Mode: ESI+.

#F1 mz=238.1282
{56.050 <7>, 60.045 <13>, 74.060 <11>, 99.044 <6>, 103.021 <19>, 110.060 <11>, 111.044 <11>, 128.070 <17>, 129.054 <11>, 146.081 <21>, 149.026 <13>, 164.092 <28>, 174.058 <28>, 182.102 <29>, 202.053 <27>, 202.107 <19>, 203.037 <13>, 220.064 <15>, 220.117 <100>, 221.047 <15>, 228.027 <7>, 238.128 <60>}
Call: Ion formula probably C9H20NO6+. Retention time: 2.8 min.
Assigned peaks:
  56.050 C3H6N+
  60.045 C2H6NO+
  74.060 C3H8NO+
  99.044 C5H7O2+
  110.060 C6H8NO+
  111.044 C6H7O2+
  128.070 C6H10NO2+
  129.054 C6H9O3+
  146.081 C6H12NO3+
  164.092 C6H14NO4+
  182.102 C6H16NO5+
  202.107 C9H16NO4+
  220.117 C9H18NO5+
  238.128 C9H20NO6+ precursor

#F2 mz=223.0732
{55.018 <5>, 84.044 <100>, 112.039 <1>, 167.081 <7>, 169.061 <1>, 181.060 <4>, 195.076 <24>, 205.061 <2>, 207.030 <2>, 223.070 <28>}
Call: Low-mass fragments fit 84.044 C4H6NO+, 55.018 C3H3O+. No formula scored well. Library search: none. Retention time: 2.9 min.

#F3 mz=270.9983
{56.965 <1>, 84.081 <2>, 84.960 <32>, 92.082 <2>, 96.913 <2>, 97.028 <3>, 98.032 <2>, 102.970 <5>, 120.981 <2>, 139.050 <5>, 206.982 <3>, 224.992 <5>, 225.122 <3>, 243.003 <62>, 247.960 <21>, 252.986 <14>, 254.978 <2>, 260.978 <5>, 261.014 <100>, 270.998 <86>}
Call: Likely calcium adduct ion: CaC6H7N4O6+. Retention time: 2.9 min.

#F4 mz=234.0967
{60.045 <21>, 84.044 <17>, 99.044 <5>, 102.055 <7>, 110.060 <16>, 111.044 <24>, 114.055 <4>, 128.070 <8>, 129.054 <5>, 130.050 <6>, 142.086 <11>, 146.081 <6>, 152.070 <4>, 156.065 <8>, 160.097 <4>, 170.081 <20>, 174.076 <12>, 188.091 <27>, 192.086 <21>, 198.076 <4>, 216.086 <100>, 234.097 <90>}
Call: Likely formula C9H15NO6 ([M+H]+, ion C9H16NO6+). Retention time: 2.9 min.
Assigned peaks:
  60.045 C2H6NO+
  84.044 C4H6NO+
  99.044 C5H7O2+
  102.055 C4H8NO2+
  110.060 C6H8NO+
  111.044 C6H7O2+
  128.070 C6H10NO2+
  129.054 C6H9O3+
  130.050 C5H8NO3+
  142.086 C7H12NO2+
  146.081 C6H12NO3+
  156.065 C7H10NO3+
  160.097 C7H14NO3+
  170.081 C8H12NO3+
  174.076 C7H12NO4+
  188.091 C8H14NO4+
  192.086 C7H14NO5+
  216.086 C9H14NO5+
  234.097 C9H16NO6+ precursor

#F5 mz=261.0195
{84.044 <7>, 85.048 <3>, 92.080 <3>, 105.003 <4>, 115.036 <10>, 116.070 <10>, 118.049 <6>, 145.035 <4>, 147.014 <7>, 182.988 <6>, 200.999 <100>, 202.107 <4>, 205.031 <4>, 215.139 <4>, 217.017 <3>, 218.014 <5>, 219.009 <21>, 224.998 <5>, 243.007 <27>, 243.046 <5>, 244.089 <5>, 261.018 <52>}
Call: Neutral losses: C2H2O to 219.009, C2H4O2 to 200.999. Low-mass fragments fit 84.044 C4H6NO+. No formula scored well. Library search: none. Retention time: 2.9 min.

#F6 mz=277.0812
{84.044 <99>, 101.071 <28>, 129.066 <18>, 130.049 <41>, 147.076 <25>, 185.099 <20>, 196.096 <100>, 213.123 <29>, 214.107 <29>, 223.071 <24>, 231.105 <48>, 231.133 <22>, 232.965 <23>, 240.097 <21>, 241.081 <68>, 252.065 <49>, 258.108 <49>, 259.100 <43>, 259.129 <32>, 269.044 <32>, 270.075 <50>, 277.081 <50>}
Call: Low-mass fragments fit 147.076 C5H11N2O3+, 130.049 C5H8NO3+, 129.066 C5H9N2O2+, 101.071 C4H9N2O+, 84.044 C4H6NO+. No formula scored well. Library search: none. Retention time: 2.9 min.

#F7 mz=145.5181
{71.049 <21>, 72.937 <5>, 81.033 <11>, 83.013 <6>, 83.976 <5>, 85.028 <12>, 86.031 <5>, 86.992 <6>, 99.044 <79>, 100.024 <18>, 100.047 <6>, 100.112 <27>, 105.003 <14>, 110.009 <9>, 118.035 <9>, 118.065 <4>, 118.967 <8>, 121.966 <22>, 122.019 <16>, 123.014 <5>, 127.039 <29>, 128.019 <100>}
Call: No formula scored well. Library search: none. Retention time: 2.9 min.

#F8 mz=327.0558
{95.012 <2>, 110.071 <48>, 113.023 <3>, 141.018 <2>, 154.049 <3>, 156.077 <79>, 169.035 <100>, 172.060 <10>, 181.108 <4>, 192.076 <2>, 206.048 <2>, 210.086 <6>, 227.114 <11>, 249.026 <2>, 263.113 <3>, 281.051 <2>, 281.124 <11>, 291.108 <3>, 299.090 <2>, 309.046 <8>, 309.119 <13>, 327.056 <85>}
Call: Low-mass fragments fit 110.071 C5H8N3+. Ranked ion formulas (unconfirmed): C11H11N4O8+ 0.25. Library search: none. Retention time: 2.9 min.

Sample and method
Organism: Homo sapiens
Method: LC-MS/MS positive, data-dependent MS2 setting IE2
Material: meconium
Title: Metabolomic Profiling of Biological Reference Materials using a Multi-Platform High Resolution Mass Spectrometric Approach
Keywords: Metabolomics, Biofluid
